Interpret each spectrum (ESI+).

add_spectrum(spectrum=1, parentMz=655.3430, chargeState="1+", peaks=[(70.065, 39, "C4H8N+"), (72.081, 23, "C4H10N+"), (84.044, 6, "C4H6NO+"), (84.081, 7, "C5H10N+"), (86.096, 38, "C5H12N+"), (91.039, 3), (91.925, 4), (102.040, 4), (110.071, 6, "C5H8N3+"), (119.049, 5, "C8H7O+"), (120.081, 28, "C8H10N+"), (130.928, 3), (136.076, 7, "C8H10NO+"), (147.044, 5, "C9H7O2+"), (147.112, 4), (159.091, 6, "C10H11N2+"), (175.039, 24, "C10H7O3+"), (181.050, 14), (207.065, 65), (215.138, 4), (236.280, 4), (239.903, 4), (263.820, 4), (318.113, 4), (331.080, 100), (332.082, 15), (336.192, 5), (358.137, 15), (366.970, 4), (457.204, 21), (493.129, 6), (510.266, 7), (556.273, 22, "C26H39N5NaO7+"), (557.278, 6), (655.341, 44, "C31H48N6NaO8+ precursor")])
Assignment: Ion C31H48N6NaO8+, likely [M+Na]+ of C31H48N6O8; structure open. Likely class: Polypeptides. Another ion of the same compound would help confirm this. Retention time: 2.6 min.

add_spectrum(spectrum=2, parentMz=405.2132, chargeState="1+", peaks=[(60.045, 12, "C2H6NO+"), (70.065, 9, "C4H8N+"), (72.081, 3), (85.040, 7, "C3H5N2O+"), (86.096, 27, "C5H12N+"), (87.055, 8, "C3H7N2O+"), (104.053, 3), (104.070, 3), (115.050, 72, "C4H7N2O2+"), (116.053, 2), (120.080, 5, "C8H10N+"), (130.065, 7, "C9H8N+"), (132.081, 69, "C9H10N+"), (132.102, 7, "C6H14NO2+"), (133.084, 7), (144.081, 5, "C10H10N+"), (158.084, 8), (159.092, 22, "C10H11N2+"), (160.095, 4), (169.076, 6, "C11H9N2+"), (170.059, 6, "C11H8NO+"), (173.128, 15, "C8H17N2O2+"), (183.092, 9, "C12H11N2+"), (187.086, 91, "C11H11N2O+"), (188.070, 20, "C11H10NO2+"), (188.089, 10), (201.102, 5, "C12H13N2O+"), (205.097, 7, "C11H13N2O2+"), (207.065, 4), (229.097, 9, "C13H13N2O2+"), (246.123, 100, "C13H16N3O2+"), (247.127, 17), (274.118, 73, "C14H16N3O3+"), (275.122, 13), (301.155, 6, "C17H21N2O3+"), (318.180, 2)])
Assignment: [M+H]+ of C20H28N4O5; a weak lead is CCC(C)C(NC(=O)C(Cc1c[nH]c2ccccc12)NC(=O)C(N)CO)C(=O)O or something close to it. Likely class: Carboxylic acids and derivatives. Retention time: 2.6 min.
Candidates for C20H28N4O5 [M+H]+, with the chance of each: CCC(C)C(NC(=O)C(Cc1c[nH]c2ccccc12)NC(=O)C(N)CO)C(=O)O 0.14; CC(C)CC(NC(=O)C(Cc1c[nH]c2ccccc12)NC(=O)C(N)CO)C(=O)O 0.10; other 0.76

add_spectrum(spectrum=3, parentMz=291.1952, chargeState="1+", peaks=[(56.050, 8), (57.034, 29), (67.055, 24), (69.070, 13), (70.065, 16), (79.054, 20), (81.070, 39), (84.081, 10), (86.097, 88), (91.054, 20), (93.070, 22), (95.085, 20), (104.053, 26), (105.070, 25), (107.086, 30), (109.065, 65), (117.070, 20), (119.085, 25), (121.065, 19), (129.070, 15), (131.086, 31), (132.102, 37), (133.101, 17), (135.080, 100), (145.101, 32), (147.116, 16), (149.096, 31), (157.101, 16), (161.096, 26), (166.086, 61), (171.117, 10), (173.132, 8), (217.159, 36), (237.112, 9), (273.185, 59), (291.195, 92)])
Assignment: Neutral losses: H2O to 273.185. By mass alone: 173.132 C13H17+, 171.117 C13H15+, 157.101 C12H13+, 147.116 C11H15+, 145.101 C11H13+, 133.101 C10H13+, 131.086 C10H11+, 129.070 C10H9+, 119.085 C9H11+, 117.070 C9H9+, 107.086 C8H11+, 105.070 C8H9+, 95.085 C7H11+, 93.070 C7H9+, 91.054 C7H7+, 86.097 C5H12N+, 84.081 C5H10N+, 81.070 C6H9+, 79.054 C6H7+, 70.065 C4H8N+, 69.070 C5H9+, 67.055 C5H7+, 57.034 C3H5O+, 56.050 C3H6N+. Retention time: 2.6 min.

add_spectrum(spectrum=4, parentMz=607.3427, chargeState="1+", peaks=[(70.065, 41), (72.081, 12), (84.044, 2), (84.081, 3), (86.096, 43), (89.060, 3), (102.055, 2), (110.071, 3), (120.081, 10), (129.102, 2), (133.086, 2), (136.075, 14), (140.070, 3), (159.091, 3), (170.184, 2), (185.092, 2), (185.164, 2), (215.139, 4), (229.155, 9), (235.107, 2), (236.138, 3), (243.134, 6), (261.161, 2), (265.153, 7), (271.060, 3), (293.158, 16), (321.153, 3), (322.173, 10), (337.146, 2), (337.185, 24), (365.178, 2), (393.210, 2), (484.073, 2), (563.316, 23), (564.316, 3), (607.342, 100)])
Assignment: By mass alone: 159.091 C10H11N2+, 120.081 C8H10N+, 110.071 C5H8N3+, 102.055 C4H8NO2+, 89.060 C4H9O2+, 86.096 C5H12N+, 84.081 C5H10N+, 72.081 C4H10N+, 70.065 C4H8N+. Retention time: 2.6 min.

add_spectrum(spectrum=5, parentMz=601.3572, chargeState="1+", peaks=[(69.070, 5, "C5H9+"), (70.065, 46, "C4H8N+"), (72.081, 28, "C4H10N+"), (84.044, 19, "C4H6NO+"), (86.096, 100, "C5H12N+"), (87.055, 11, "C3H7N2O+"), (87.100, 6), (88.039, 13, "C3H6NO2+"), (101.071, 21, "C4H9N2O+"), (105.066, 7, "C3H9N2O2+"), (120.081, 6, "C8H10N+"), (128.071, 5, "C6H10NO2+"), (181.049, 6, "C9H9O4+"), (183.112, 13, "C9H15N2O2+"), (185.056, 9), (185.092, 7, "C8H13N2O3+"), (185.164, 4, "C10H21N2O+"), (200.139, 18, "C9H18N3O2+"), (201.123, 8, "C9H17N2O3+"), (202.082, 9, "C7H12N3O4+"), (212.066, 8, "C8H10N3O4+"), (213.051, 9), (215.139, 15, "C10H19N2O3+"), (216.098, 13, "C8H14N3O4+"), (228.134, 22, "C10H18N3O3+"), (229.118, 9, "C10H17N2O4+"), (230.077, 49, "C8H12N3O5+"), (231.079, 7), (243.133, 14, "C11H19N2O4+"), (249.112, 8), (271.059, 5, "C15H11O5+"), (295.139, 7), (313.148, 5), (329.146, 13, "C13H21N4O6+"), (357.175, 15, "C15H25N4O6+"), (430.229, 8, "C18H32N5O7+")])
Assignment: Ion C27H49N6O9+, likely [M+H]+ of C27H48N6O9; structure open. A better scan would help confirm this. Retention time: 2.6 min.

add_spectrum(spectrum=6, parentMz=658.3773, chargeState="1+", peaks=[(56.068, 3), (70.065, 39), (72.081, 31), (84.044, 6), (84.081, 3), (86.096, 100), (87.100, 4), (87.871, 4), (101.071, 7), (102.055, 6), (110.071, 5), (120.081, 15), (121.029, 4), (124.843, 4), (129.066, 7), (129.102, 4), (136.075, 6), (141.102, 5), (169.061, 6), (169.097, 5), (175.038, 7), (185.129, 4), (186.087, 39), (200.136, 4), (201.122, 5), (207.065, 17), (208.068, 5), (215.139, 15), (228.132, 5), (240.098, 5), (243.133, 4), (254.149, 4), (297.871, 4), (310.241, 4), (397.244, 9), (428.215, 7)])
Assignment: By mass alone: 129.066 C5H9N2O2+, 120.081 C8H10N+, 110.071 C5H8N3+, 102.055 C4H8NO2+, 101.071 C4H9N2O+, 86.096 C5H12N+, 84.044 C4H6NO+, 72.081 C4H10N+, 70.065 C4H8N+. Retention time: 2.6 min.

add_spectrum(spectrum=7, parentMz=502.3259, chargeState="1+", peaks=[(60.045, 2), (70.065, 24, "C4H8N+"), (72.081, 18, "C4H10N+"), (74.060, 4), (84.044, 4, "C4H6NO+"), (84.081, 4), (86.096, 100, "C5H12N+"), (87.100, 4), (101.071, 5, "C4H9N2O+"), (110.071, 4), (120.081, 7, "C8H10N+"), (129.102, 5, "C6H13N2O+"), (132.102, 19, "C6H14NO2+"), (133.101, 8, "C10H13+"), (137.096, 4), (140.068, 25), (143.118, 7, "C7H15N2O+"), (145.061, 11, "C5H9N2O3+"), (157.098, 3), (171.113, 4), (173.129, 5, "C8H17N2O2+"), (187.108, 8, "C8H15N2O3+"), (189.123, 10, "C8H17N2O3+"), (191.143, 5, "C13H19O+"), (199.180, 23, "C11H23N2O+"), (201.123, 7, "C9H17N2O3+"), (209.154, 4), (215.139, 4), (227.176, 14, "C12H23N2O2+"), (229.155, 3), (233.149, 4, "C10H21N2O4+"), (255.065, 20, "C15H11O4+"), (258.144, 5, "C11H20N3O4+"), (276.155, 17, "C11H22N3O5+"), (314.207, 6, "C15H28N3O4+"), (371.229, 4)])
Assignment: Best ion formula, uncertain: C23H44N5O7+. A better scan would help confirm this. Retention time: 2.6 min.

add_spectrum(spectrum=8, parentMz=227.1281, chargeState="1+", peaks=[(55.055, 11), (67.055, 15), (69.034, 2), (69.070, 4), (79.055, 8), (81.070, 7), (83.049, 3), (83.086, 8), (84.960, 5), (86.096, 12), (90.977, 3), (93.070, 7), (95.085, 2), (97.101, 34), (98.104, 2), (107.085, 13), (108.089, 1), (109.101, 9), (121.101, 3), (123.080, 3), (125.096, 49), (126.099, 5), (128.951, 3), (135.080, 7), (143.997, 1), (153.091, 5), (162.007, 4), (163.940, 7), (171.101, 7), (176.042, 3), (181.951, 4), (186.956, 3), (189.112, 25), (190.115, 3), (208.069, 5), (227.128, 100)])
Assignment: Neutral losses: C6H10O4 to 81.070. By mass alone: 121.101 C9H13+, 109.101 C8H13+, 107.085 C8H11+, 97.101 C7H13+, 93.070 C7H9+, 86.096 C5H12N+, 83.086 C6H11+, 81.070 C6H9+, 79.055 C6H7+, 69.070 C5H9+, 67.055 C5H7+, 55.055 C4H7+. Retention time: 2.6 min.

add_spectrum(spectrum=9, parentMz=627.4090, chargeState="1+", peaks=[(70.065, 57, "C4H8N+"), (72.081, 10, "C4H10N+"), (84.044, 3), (86.096, 89, "C5H12N+"), (87.100, 3), (110.071, 4), (120.081, 3), (127.086, 3), (130.050, 4), (142.122, 4, "C8H16NO+"), (145.028, 3), (156.076, 4), (173.092, 12, "C7H13N2O3+"), (177.054, 8, "C10H9O3+"), (181.097, 4), (183.149, 4), (185.128, 5, "C9H17N2O2+"), (187.144, 5, "C9H19N2O2+"), (197.128, 3), (199.107, 3), (199.180, 48, "C11H23N2O+"), (200.184, 4), (215.139, 5, "C10H19N2O3+"), (227.175, 43, "C12H23N2O2+"), (228.178, 4), (229.154, 100, "C11H21N2O3+"), (230.157, 9), (268.165, 6, "C13H22N3O3+"), (286.176, 6, "C13H24N3O4+"), (298.212, 16, "C15H28N3O3+"), (330.202, 9, "C15H28N3O5+"), (354.238, 4), (371.265, 3), (381.250, 6), (383.229, 5, "C18H31N4O5+"), (399.259, 15, "C19H35N4O5+")])
Assignment: Best ion formula, uncertain: C30H55N6O8+. Retention time: 2.6 min.

add_spectrum(spectrum=10, parentMz=643.4037, chargeState="1+", peaks=[(70.065, 55, "C4H8N+"), (72.081, 24, "C4H10N+"), (74.060, 6, "C3H8NO+"), (86.096, 26, "C5H12N+"), (101.071, 8, "C4H9N2O+"), (110.071, 2), (136.076, 2), (140.068, 6), (143.118, 4), (169.133, 4), (171.113, 6, "C8H15N2O2+"), (173.128, 6, "C8H17N2O2+"), (181.049, 4), (187.144, 66, "C9H19N2O2+"), (188.147, 4), (197.128, 2), (199.108, 6, "C9H15N2O3+"), (201.123, 18, "C9H17N2O3+"), (215.139, 44, "C10H19N2O3+"), (216.142, 6), (229.154, 100, "C11H21N2O3+"), (230.158, 8), (298.138, 2), (314.206, 14, "C15H28N3O4+"), (330.201, 17, "C15H28N3O5+"), (380.252, 2), (415.255, 14, "C19H35N4O6+")])
Assignment: Ion C30H55N6O9+, likely [M+H]+ of C30H54N6O9; structure open. Retention time: 2.6 min.

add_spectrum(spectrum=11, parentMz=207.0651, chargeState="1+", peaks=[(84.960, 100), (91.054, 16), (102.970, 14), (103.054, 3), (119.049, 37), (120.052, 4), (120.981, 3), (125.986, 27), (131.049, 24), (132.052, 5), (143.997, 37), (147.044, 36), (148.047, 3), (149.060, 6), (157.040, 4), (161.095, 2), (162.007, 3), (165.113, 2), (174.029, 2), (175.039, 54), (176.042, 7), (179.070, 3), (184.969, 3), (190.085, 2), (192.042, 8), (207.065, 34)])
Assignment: Tentatively Sinapic acid, COc1cc(C=CC(=O)O)cc(OC)c1O (C11H12O5, [M+H-H2O]+). Retention time: 2.6 min.

add_spectrum(spectrum=12, parentMz=389.2153, chargeState="1+", peaks=[(69.070, 4), (70.065, 6, "C4H8N+"), (72.081, 11, "C4H10N+"), (81.070, 8, "C6H9+"), (83.085, 4), (84.045, 4), (84.081, 3), (86.096, 29, "C5H12N+"), (93.070, 4, "C7H9+"), (95.085, 13, "C7H11+"), (99.055, 6, "C4H7N2O+"), (99.080, 14, "C6H11O+"), (107.085, 17, "C8H11+"), (109.101, 5, "C8H13+"), (111.080, 3), (118.086, 5, "C5H12NO2+"), (120.081, 12, "C8H10N+"), (121.101, 36, "C9H13+"), (122.104, 3), (125.096, 6, "C8H13O+"), (135.117, 10, "C10H15+"), (137.132, 4), (141.018, 3), (149.132, 4), (157.133, 8, "C8H17N2O+"), (159.092, 7, "C10H11N2+"), (177.164, 100, "C13H21+"), (178.167, 14), (187.087, 10, "C11H11N2O+"), (188.070, 12, "C11H10NO2+"), (191.118, 3), (195.174, 14, "C13H23O+"), (205.097, 7, "C11H13N2O2+"), (213.185, 19, "C13H25O2+"), (230.128, 5, "C13H16N3O+"), (258.122, 4, "C14H16N3O2+")])
Assignment: Ion C20H29N4O4+, likely [M+H]+ of C20H28N4O4; structure open. A better scan would help confirm this. Retention time: 2.6 min.
Candidates for C20H28N4O4 [M+H]+, with the chance of each: CCC(C)C(NC(=O)C(C)NC(=O)C(N)Cc1c[nH]c2ccccc12)C(=O)O 0.25; CC(C)CC(NC(=O)C(C)NC(=O)C(N)Cc1c[nH]c2ccccc12)C(=O)O 0.04; other 0.71

add_spectrum(spectrum=13, parentMz=481.2443, chargeState="1+", peaks=[(70.065, 12, "C4H8N+"), (72.081, 12, "C4H10N+"), (84.081, 5, "C5H10N+"), (86.096, 41, "C5H12N+"), (110.071, 7, "C5H8N3+"), (120.080, 6, "C8H10N+"), (130.065, 22, "C9H8N+"), (132.081, 10, "C9H10N+"), (136.075, 5, "C8H10NO+"), (141.102, 11, "C7H13N2O+"), (143.117, 4), (144.081, 9, "C10H10N+"), (145.076, 3), (151.039, 13, "C8H7O3+"), (156.077, 4, "C6H10N3O2+"), (159.092, 54, "C10H11N2+"), (160.095, 6), (170.060, 21, "C11H8NO+"), (171.063, 2), (182.081, 4), (187.087, 29, "C11H11N2O+"), (188.090, 4), (198.127, 4), (200.143, 24, "C14H18N+"), (201.146, 4), (210.127, 6, "C15H16N+"), (227.155, 17, "C15H19N2+"), (255.149, 47, "C16H19N2O+"), (256.152, 9), (272.175, 100, "C16H22N3O+"), (273.179, 18), (283.143, 4, "C17H19N2O2+"), (295.164, 3), (300.170, 15, "C17H22N3O2+"), (301.173, 5), (360.999, 4)])
Assignment: [M+H]+ of C26H32N4O5; a weak lead is CCC(C)C(NC(=O)C(N)Cc1c[nH]c2ccccc12)C(=O)NC(Cc1ccc(O)cc1)C(=O)O or something close to it. Likely class: Polypeptides. Retention time: 2.7 min.
Candidates for C26H32N4O5 [M+H]+, with the chance of each: CCC(C)C(NC(=O)C(N)Cc1c[nH]c2ccccc12)C(=O)NC(Cc1ccc(O)cc1)C(=O)O 0.40; CC(C)CC(NC(=O)C(N)Cc1c[nH]c2ccccc12)C(=O)NC(Cc1ccc(O)cc1)C(=O)O 0.10; other 0.50

add_spectrum(spectrum=14, parentMz=465.1972, chargeState="1+", peaks=[(69.070, 2, "C5H9+"), (70.065, 11, "C4H8N+"), (72.081, 21, "C4H10N+"), (81.070, 1, "C6H9+"), (84.045, 2, "C4H6NO+"), (84.081, 2, "C5H10N+"), (86.096, 33, "C5H12N+"), (95.060, 1, "C5H7N2+"), (102.055, 2, "C4H8NO2+"), (104.053, 4), (110.071, 22), (115.075, 5, "C6H11O2+"), (116.070, 2, "C5H10NO2+"), (120.081, 22, "C8H10N+"), (122.027, 6), (136.076, 2, "C8H10NO+"), (137.060, 1, "C8H9O2+"), (140.068, 2, "C5H11NNaO2+"), (151.039, 8, "C8H7O3+"), (156.077, 30), (159.092, 2, "C10H11N2+"), (170.060, 2, "C11H8NO+"), (173.128, 6, "C8H17N2O2+"), (177.102, 2, "C10H13N2O+"), (180.102, 2, "C10H14NO2+"), (187.071, 2, "C7H11N2O4+"), (201.124, 5), (211.132, 2, "C12H19O3+"), (243.134, 2), (251.138, 6, "C13H19N2O3+"), (289.181, 2, "C18H25O3+"), (352.220, 7), (359.128, 5, "C23H19O4+"), (402.273, 2), (448.281, 7), (465.199, 100, "C24H30N2NaO6+ precursor")])
Assignment: Best ion formula, uncertain: C24H30N2NaO6+. Another ion of the same compound would help confirm this. Retention time: 2.7 min.

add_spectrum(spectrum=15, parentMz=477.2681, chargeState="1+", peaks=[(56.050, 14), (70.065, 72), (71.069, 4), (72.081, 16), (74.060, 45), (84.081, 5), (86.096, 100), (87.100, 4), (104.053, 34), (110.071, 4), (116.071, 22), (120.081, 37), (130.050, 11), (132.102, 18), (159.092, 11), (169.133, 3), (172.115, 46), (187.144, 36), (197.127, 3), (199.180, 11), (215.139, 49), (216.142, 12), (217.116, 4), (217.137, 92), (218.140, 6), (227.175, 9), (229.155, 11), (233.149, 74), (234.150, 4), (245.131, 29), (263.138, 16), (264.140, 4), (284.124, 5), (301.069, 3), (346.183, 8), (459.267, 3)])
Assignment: By mass alone: 159.092 C10H11N2+, 130.050 C5H8NO3+, 120.081 C8H10N+, 116.071 C5H10NO2+, 86.096 C5H12N+, 84.081 C5H10N+, 74.060 C3H8NO+, 72.081 C4H10N+, 70.065 C4H8N+, 56.050 C3H6N+. Retention time: 2.7 min.

add_spectrum(spectrum=16, parentMz=498.2630, chargeState="1+", peaks=[(60.045, 5, "C2H6NO+"), (70.065, 84, "C4H8N+"), (72.081, 42, "C4H10N+"), (81.070, 5, "C6H9+"), (84.044, 5, "C4H6NO+"), (84.081, 8, "C5H10N+"), (86.096, 72, "C5H12N+"), (110.071, 5, "C5H8N3+"), (116.071, 8, "C5H10NO2+"), (120.081, 97, "C8H10N+"), (121.084, 8), (126.022, 15), (129.102, 5, "C6H13N2O+"), (132.101, 5, "C6H14NO2+"), (136.076, 21, "C8H10NO+"), (145.028, 5, "C9H5O2+"), (156.077, 6, "C6H10N3O2+"), (171.113, 5, "C8H15N2O2+"), (177.055, 100, "C10H9O3+"), (177.102, 6, "C10H13N2O+"), (178.058, 8), (187.143, 6, "C9H19N2O2+"), (208.064, 8), (215.139, 22, "C10H19N2O3+"), (227.103, 6, "C10H15N2O4+"), (229.154, 15, "C11H21N2O3+"), (234.112, 71, "C13H16NO3+"), (248.128, 5, "C14H18NO3+"), (270.181, 5, "C13H24N3O3+"), (305.184, 5), (322.212, 18, "C17H28N3O3+"), (337.251, 7), (386.174, 5, "C25H24NO3+"), (409.994, 6), (447.345, 5), (498.261, 53, "C27H36N3O6+ precursor")])
Assignment: [M+H]+ of C27H35N3O6; a weak lead is COc1cc(C=CC(=O)NCCCCN(CCCN)C(=O)C=Cc2ccc(O)c(OC)c2)ccc1O or something close to it. Retention time: 2.7 min.
Candidates for C27H35N3O6 [M+H]+, with the chance of each: Di-feruloyl-spermidine, COc1cc(C=CC(=O)NCCCCNCCCNC(=O)C=Cc2ccc(O)c(OC)c2)ccc1O 0.12; COc1cc(C=CC(=O)NCCCN(CCCCN)C(=O)C=Cc2ccc(O)c(OC)c2)ccc1O 0.05; COc1cc(C=CC(=O)NCCCCN(CCCN)C(=O)C=Cc2ccc(O)c(OC)c2)ccc1O 0.04; other 0.79

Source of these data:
Organism: Mus musculus
Acquired on: Q Exactive
Method: C18 UHPLC, Q Exactive, positive mode
Material: feces
Strain: C57BL/6N
Data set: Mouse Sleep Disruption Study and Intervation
